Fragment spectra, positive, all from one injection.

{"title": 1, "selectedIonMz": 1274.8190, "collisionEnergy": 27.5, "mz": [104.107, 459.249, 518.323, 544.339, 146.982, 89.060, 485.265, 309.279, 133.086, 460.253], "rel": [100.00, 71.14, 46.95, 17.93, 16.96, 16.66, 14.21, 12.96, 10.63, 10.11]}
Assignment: Fragments with one fitting formula: 104.107 C5H14NO+, 89.060 C4H9O2+. Elutes at 188 s.

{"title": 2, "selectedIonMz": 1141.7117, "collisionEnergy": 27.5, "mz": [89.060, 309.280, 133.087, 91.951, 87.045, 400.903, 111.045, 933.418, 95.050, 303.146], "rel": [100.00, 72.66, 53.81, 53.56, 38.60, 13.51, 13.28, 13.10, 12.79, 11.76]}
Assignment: Fragments with one fitting formula: 89.060 C4H9O2+, 87.045 C4H7O2+. Elutes at 189 s.

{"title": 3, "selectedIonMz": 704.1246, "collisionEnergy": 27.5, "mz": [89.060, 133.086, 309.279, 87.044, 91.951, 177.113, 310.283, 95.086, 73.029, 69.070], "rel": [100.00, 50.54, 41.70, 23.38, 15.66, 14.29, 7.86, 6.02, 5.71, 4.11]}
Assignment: Fragments with one fitting formula: 95.086 C7H11+, 89.060 C4H9O2+, 87.044 C4H7O2+, 73.029 C3H5O2+. Elutes at 188 s.

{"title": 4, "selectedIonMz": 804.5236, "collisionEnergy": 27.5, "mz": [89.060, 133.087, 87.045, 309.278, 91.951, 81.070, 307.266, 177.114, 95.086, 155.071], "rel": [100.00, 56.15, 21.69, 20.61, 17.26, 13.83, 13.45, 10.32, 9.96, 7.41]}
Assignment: Fragments with one fitting formula: 95.086 C7H11+, 89.060 C4H9O2+, 87.045 C4H7O2+, 81.070 C6H9+. Elutes at 188 s.

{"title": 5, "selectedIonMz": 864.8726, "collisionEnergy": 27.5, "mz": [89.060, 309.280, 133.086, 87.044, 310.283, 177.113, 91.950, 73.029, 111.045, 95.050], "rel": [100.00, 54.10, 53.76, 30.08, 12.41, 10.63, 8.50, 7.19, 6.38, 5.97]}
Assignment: Fragments with one fitting formula: 89.060 C4H9O2+, 87.044 C4H7O2+, 73.029 C3H5O2+. Elutes at 186 s.

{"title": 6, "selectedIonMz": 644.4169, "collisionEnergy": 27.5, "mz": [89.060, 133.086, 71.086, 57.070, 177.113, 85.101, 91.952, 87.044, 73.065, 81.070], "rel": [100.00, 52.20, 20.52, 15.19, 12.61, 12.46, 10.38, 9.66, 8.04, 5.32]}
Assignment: Fragments with one fitting formula: 89.060 C4H9O2+, 87.044 C4H7O2+, 85.101 C6H13+, 81.070 C6H9+, 71.086 C5H11+, 57.070 C4H9+. Candidate ion formulas, none certain: C37H58NO8+ (92% of fragment height). The spectrum may be mixed. Elutes at 183 s.

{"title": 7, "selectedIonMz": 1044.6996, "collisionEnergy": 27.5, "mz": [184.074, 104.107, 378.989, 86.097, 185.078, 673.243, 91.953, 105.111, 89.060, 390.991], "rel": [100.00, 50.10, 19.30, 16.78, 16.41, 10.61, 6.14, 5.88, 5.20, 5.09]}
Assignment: Ion formula probably C52H105N2O14P2+. What was isolated is the M+1 isotope of that ion. Confidence 0.86. Elutes at 189 s.

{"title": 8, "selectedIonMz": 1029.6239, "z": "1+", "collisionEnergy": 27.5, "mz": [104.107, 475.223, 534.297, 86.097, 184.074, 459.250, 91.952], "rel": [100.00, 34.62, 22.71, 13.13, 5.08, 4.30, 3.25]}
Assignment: Ion formula probably C48H100KN2O14P2+. This ion alone may not settle the call. Confidence 0.84. Elutes at 186 s.
Fragment ions: 104.107: C5H14NO+; 86.097: C5H12N+

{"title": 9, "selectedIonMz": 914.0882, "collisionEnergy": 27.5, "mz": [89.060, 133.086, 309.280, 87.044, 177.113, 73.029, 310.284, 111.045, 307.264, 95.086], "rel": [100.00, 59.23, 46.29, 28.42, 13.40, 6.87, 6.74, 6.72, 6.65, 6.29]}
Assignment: Fragments with one fitting formula: 95.086 C7H11+, 89.060 C4H9O2+, 87.044 C4H7O2+, 73.029 C3H5O2+. The spectrum may be mixed. Elutes at 183 s.

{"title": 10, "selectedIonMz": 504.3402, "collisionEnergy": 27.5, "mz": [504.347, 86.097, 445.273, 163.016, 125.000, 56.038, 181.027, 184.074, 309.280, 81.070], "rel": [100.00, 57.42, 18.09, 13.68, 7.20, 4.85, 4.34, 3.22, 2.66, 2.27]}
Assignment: Ion formula probably C26H51NO6P+. Confidence 0.84. Elutes at 186 s.
Fragment ions: 504.347: precursor; 445.273: C23H42O6P+; 309.280: C20H37O2+; 184.074: C5H15NO4P+; 181.027: C5H10O5P+; 163.016: C5H8O4P+; 125.000: C2H6O4P+; 86.097: C5H12N+

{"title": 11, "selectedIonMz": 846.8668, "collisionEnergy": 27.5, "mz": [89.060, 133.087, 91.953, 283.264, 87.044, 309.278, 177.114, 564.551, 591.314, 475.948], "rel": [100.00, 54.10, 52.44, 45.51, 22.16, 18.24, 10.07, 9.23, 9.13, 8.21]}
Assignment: Fragments with one fitting formula: 89.060 C4H9O2+, 87.044 C4H7O2+. Elutes at 188 s.

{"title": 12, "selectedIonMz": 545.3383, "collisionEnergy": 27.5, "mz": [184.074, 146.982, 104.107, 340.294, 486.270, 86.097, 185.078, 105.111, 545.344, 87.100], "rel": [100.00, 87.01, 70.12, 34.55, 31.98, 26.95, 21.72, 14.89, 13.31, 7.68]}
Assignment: Ion formula probably C26H52NNaO7P+. What was isolated is the M+1 isotope of that ion. Confidence 0.54. Elutes at 183 s.

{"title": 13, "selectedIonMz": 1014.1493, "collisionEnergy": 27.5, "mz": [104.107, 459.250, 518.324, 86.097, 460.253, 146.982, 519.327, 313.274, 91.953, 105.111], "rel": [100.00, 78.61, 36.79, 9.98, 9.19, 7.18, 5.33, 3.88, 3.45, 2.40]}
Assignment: Fragments with one fitting formula: 104.107 C5H14NO+, 86.097 C5H12N+. Elutes at 186 s.

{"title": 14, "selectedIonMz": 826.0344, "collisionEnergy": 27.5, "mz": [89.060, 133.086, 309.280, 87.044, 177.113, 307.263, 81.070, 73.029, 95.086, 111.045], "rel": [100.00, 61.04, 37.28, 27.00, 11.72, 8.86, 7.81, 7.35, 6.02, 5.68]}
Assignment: Fragments with one fitting formula: 95.086 C7H11+, 89.060 C4H9O2+, 87.044 C4H7O2+, 81.070 C6H9+, 73.029 C3H5O2+. The spectrum may be mixed. Elutes at 183 s.

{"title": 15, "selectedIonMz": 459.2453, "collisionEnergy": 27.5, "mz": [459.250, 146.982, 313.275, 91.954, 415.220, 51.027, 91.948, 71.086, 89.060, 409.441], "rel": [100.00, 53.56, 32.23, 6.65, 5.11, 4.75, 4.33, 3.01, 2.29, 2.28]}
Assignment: [M+Na]+ of C21H41O7P; a weak lead is C=COP(=O)(O)OCC(O)COC(=O)CCCCCCCCCCCCCCC or something close to it. Confidence 0.50. Elutes at 185 s.
Fragment ions: 459.250: precursor; 313.275: C19H37O3+; 146.982: C2H5NaO4P+; 89.060: C4H9O2+; 71.086: C5H11+
Candidates for C21H41O7P [M+Na]+, with the chance of each: C=COP(=O)(O)OCC(O)COC(=O)CCCCCCCCCCCCCCC, p=0.25; CCCCCCCCCCCCCCCC(=O)OCC(O)COP1(=O)OCCO1 (in silico), p=0.10; none of these, p=0.65

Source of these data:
Acquired on: Thermo Q Exactive Orbitrap
Run type: pooled QC
Sample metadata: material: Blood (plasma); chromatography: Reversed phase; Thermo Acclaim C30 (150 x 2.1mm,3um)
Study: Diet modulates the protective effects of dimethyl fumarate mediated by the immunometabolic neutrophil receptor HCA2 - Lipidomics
